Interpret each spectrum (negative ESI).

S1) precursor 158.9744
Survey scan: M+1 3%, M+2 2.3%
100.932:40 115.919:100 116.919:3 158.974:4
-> Reads as inorganic or metal-containing ion. (p = 0.80). RT 1460 s. Energy setting: 21.5.

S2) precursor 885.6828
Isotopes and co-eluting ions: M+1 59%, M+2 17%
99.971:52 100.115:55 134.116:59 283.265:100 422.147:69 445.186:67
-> [M+HCOO]- of C53H92O7; a weak lead is CCCCCCCCCCCCCCCCCC(=O)OCC1OC(OC2CCC3(C)C(=CCC4C3CCC3(C)C(C(C)C=CC(CC)C(C)C)CCC43)C2)C(O)C(O)C1O or something close to it. RT 1461 s. Energy setting: 21.5.

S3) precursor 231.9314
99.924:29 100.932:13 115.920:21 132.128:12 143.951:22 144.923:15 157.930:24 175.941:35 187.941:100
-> Reads as inorganic or metal-containing ion. (p = 0.80). RT 1463 s. Energy setting: 21.5.

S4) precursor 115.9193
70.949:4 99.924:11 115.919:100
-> Reads as inorganic or metal-containing ion. A better scan would help confirm this. (p = 0.78). RT 1461 s. Energy setting: 21.5.

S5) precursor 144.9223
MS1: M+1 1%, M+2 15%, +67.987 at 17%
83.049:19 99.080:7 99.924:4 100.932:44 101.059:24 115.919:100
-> Reads as inorganic or metal-containing ion. (p = 0.80). RT 1462 s. Energy setting: 21.5.

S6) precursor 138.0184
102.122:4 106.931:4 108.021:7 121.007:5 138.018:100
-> Reads as inorganic or metal-containing ion. A better scan would help confirm this. (p = 0.78). RT 1460 s. Energy setting: 21.5.

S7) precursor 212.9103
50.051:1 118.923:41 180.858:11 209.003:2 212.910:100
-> Reads as inorganic or metal-containing ion. A better scan would help confirm this. (p = 0.78). RT 1464 s. Energy setting: 21.5.

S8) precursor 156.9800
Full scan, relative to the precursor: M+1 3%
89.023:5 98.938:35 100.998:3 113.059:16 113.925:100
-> Reads as inorganic or metal-containing ion. (p = 0.80). RT 1464 s. Energy setting: 21.5.

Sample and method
Sample origin: Solanum lycopersicum
Mass spectrometer: Thermo Q Exactive Plus Orbitrap
This injection: material: roots; method: C30 reversed phase, negative mode; extract: isopropanol/chloroform/methanol lipid extraction; treatment: hypoxia (48 h waterlogging); strain: Moneymaker; chromatography: Reversed phase; Thermo Accucore C30 (150 x 2.1mm,2.6um)
Study: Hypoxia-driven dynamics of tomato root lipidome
